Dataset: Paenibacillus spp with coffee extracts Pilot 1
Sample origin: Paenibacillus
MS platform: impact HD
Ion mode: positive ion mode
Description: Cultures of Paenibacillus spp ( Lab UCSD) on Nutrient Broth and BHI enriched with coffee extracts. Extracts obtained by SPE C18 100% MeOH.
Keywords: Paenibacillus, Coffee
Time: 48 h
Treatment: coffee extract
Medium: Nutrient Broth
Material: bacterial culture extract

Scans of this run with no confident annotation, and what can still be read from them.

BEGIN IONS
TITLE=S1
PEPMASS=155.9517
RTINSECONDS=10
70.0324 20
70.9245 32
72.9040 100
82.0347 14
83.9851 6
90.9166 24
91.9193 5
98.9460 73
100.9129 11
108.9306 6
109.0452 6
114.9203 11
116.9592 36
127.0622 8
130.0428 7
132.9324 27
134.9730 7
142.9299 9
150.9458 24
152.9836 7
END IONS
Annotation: Reads as inorganic or metal-containing ion.

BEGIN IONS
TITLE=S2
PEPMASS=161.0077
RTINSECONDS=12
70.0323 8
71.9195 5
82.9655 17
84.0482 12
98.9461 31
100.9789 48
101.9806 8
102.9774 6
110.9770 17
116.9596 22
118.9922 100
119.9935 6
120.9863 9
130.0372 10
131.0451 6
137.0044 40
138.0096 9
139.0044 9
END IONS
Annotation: Reads as inorganic or metal-containing ion. This scan alone may not settle the call.

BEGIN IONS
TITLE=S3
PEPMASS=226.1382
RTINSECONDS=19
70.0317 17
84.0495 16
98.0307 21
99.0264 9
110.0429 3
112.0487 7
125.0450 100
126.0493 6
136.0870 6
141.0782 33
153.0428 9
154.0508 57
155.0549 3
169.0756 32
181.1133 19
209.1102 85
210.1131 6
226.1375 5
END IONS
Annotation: Losses from the precursor: NH3 to 209.1102. Small ions: 136.0870 C7H10N3+.

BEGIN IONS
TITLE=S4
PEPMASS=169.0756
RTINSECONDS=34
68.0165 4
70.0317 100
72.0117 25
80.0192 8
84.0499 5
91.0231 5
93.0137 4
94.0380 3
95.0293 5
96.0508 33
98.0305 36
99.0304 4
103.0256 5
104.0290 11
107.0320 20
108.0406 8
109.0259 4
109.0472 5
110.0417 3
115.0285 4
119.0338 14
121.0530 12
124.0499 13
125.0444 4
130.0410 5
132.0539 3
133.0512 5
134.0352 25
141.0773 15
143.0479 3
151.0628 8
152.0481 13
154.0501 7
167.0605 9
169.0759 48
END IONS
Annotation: Losses from the precursor: NH3 to 152.0481. Small ions: 154.0501 C7H8NO3+.

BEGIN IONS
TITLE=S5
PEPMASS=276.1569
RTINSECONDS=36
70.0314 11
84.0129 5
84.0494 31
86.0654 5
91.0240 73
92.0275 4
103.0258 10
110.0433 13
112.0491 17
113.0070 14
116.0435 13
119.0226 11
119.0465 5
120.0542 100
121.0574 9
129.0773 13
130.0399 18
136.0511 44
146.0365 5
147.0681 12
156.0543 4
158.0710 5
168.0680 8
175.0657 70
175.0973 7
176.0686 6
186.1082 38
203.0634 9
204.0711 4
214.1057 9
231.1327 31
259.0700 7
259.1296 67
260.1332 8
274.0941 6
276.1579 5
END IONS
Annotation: Losses from the precursor: NH3 to 259.1296.

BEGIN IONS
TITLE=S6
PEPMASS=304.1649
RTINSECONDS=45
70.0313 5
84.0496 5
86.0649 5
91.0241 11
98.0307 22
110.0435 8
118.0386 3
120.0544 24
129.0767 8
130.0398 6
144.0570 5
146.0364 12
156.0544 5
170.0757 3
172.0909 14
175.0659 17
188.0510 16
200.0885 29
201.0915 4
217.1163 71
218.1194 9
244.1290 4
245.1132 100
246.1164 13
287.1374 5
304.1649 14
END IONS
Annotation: Reads as magnesium adduct ion (MgC14H29O3Cl+).

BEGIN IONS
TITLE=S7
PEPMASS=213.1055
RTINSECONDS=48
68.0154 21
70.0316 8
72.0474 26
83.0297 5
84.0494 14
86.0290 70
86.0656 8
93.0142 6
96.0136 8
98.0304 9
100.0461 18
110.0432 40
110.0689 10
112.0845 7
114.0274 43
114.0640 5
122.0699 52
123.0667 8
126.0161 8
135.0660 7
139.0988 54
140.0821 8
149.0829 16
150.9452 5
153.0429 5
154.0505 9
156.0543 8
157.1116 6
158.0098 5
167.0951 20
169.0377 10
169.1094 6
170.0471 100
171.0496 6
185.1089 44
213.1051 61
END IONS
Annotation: Losses from the precursor: CO to 185.1089.

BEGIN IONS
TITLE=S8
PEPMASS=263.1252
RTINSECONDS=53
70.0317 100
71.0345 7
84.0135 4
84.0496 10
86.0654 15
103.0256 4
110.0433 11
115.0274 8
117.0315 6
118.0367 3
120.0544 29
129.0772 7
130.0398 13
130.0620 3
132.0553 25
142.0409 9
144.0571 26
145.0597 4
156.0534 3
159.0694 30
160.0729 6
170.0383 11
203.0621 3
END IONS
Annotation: Small ions: 132.0553 C7H6N3+, 130.0398 C7H4N3+.

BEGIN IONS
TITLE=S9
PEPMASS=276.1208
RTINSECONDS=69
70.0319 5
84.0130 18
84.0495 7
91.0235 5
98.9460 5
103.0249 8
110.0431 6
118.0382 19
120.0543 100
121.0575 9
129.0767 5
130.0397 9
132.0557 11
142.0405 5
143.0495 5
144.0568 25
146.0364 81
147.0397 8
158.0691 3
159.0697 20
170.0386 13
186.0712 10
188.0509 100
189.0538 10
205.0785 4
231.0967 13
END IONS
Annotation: Small ions: 132.0557 C7H6N3+, 130.0397 C7H4N3+.

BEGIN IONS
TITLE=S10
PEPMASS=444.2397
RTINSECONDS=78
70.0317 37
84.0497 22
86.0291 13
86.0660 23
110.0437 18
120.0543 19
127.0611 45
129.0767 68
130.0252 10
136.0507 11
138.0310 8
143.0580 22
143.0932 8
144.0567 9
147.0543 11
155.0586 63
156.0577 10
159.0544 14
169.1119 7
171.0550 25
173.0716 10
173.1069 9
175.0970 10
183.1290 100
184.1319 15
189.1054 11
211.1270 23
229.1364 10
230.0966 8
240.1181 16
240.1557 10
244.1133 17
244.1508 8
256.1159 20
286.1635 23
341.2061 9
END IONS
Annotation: Small ions: 173.1069 C11H13N2+.

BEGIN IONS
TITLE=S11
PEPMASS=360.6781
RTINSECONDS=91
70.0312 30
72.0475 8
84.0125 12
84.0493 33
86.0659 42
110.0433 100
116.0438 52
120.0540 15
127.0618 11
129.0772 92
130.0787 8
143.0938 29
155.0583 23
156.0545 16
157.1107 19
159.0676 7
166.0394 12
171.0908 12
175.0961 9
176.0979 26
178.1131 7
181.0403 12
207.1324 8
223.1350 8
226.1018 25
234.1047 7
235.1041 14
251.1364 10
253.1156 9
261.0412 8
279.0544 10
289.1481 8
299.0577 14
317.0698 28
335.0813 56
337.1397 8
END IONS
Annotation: No confident match or formula.

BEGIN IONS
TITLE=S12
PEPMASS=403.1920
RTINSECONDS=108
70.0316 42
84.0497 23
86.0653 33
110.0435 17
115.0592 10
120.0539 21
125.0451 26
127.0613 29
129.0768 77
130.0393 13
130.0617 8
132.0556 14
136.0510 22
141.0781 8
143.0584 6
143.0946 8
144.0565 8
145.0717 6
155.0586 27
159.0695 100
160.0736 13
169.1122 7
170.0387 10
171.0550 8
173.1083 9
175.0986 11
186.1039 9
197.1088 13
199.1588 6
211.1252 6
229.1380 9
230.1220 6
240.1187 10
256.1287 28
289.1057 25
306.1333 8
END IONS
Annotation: Small ions: 132.0556 C7H6N3+, 130.0393 C7H4N3+.

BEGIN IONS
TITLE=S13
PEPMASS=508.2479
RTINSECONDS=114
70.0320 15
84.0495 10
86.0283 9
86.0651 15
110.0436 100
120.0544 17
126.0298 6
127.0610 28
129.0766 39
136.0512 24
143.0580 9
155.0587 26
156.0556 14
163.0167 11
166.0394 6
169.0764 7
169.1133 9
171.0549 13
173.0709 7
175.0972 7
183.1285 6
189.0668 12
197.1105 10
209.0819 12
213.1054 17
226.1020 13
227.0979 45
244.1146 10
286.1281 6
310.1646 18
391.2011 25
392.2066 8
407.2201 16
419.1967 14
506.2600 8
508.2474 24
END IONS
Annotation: Small ions: 156.0556 C9H6N3+.

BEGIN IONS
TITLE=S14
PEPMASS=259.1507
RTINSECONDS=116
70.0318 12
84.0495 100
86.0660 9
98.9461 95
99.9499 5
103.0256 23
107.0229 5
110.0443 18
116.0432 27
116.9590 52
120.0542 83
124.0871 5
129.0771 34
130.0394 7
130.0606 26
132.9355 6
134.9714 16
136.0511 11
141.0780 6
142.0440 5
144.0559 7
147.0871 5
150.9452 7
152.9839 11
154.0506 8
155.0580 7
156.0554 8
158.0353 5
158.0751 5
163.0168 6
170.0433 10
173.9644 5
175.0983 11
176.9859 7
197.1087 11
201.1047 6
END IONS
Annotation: Unassigned.

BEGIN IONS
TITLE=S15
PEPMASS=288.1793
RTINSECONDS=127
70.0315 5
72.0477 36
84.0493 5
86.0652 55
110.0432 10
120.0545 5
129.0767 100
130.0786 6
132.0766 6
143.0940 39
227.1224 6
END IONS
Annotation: Reads as magnesium adduct ion (MgC13H28O5+).

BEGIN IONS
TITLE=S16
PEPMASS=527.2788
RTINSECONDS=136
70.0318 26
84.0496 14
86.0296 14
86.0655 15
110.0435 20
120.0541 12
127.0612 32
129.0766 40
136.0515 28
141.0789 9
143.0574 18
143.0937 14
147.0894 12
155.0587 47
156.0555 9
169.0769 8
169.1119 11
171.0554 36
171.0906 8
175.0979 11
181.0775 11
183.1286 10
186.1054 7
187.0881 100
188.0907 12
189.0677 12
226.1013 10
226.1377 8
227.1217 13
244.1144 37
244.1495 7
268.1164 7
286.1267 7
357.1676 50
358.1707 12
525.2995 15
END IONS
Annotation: Small ions: 156.0555 C9H6N3+.
